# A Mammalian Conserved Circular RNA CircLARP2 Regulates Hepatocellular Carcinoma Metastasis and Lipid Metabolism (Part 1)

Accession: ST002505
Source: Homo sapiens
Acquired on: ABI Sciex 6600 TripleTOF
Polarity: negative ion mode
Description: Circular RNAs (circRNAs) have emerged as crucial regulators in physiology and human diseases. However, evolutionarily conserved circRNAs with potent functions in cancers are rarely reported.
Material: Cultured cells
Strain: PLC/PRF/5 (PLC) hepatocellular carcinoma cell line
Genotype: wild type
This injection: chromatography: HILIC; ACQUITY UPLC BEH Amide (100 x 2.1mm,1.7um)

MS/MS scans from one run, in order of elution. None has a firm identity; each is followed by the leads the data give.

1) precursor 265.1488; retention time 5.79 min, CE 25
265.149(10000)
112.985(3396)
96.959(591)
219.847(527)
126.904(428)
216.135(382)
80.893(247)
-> Ion formula probably C12H25O4S-.

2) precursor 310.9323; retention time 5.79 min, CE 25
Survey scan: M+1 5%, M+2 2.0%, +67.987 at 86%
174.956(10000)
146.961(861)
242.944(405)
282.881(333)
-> Reads as inorganic or metal-containing ion. (p = 0.80)

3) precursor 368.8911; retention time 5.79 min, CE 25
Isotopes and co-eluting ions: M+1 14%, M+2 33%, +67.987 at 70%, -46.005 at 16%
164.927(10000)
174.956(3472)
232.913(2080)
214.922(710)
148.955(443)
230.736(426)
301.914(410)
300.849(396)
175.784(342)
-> Reads as inorganic or metal-containing ion. (p = 0.80)

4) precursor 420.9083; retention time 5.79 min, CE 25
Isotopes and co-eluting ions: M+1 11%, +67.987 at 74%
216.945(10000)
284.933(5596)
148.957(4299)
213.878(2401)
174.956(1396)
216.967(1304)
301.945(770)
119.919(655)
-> Reads as inorganic or metal-containing ion. (p = 0.80)

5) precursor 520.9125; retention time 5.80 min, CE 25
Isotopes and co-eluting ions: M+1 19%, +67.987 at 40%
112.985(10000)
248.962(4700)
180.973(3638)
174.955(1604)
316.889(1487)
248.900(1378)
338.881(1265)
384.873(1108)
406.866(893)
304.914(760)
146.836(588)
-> Reads as inorganic or metal-containing ion. (p = 0.80)

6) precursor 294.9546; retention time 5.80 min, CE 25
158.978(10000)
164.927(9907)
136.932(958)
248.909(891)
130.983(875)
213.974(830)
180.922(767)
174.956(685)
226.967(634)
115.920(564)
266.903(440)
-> Reads as inorganic or metal-containing ion. (p = 0.80) The spectrum may be mixed.

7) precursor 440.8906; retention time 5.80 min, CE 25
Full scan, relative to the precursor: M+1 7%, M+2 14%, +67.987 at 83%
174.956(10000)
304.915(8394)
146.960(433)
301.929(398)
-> Reads as inorganic or metal-containing ion. This scan alone may not settle the call. (p = 0.78)

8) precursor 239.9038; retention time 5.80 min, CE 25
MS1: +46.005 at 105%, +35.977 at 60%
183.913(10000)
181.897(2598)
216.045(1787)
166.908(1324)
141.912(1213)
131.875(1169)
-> Reads as inorganic or metal-containing ion. (p = 0.80)

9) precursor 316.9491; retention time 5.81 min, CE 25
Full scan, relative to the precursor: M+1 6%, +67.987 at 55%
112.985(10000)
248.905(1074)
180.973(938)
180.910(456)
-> Reads as inorganic or metal-containing ion. (p = 0.80)

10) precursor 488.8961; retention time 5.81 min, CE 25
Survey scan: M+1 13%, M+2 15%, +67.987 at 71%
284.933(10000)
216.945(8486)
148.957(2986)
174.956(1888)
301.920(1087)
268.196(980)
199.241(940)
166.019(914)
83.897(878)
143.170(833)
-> Reads as inorganic or metal-containing ion. (p = 0.80)

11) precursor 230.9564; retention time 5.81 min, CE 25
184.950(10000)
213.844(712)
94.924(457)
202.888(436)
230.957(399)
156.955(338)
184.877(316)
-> Reads as inorganic or metal-containing ion. (p = 0.80)

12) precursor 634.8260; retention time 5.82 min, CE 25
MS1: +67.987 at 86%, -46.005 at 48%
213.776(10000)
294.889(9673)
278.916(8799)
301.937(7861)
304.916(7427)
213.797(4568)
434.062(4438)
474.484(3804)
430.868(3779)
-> Reads as inorganic or metal-containing ion. (p = 0.65)

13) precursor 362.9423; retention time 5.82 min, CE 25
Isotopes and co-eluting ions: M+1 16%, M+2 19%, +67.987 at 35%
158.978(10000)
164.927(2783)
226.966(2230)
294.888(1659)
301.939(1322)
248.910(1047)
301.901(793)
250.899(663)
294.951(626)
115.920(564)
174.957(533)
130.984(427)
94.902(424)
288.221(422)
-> Reads as inorganic or metal-containing ion. (p = 0.80)

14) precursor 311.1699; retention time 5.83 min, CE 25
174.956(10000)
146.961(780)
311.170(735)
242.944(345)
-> Ion formula probably C17H27O3S-. This spectrum alone may not be enough to confirm it. Some main peaks are unassigned, so the spectrum may be mixed. The spectrum may be mixed.

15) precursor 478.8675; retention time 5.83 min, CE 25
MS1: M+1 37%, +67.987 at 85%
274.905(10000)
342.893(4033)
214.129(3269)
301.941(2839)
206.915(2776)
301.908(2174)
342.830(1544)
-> Reads as inorganic or metal-containing ion. (p = 0.80)
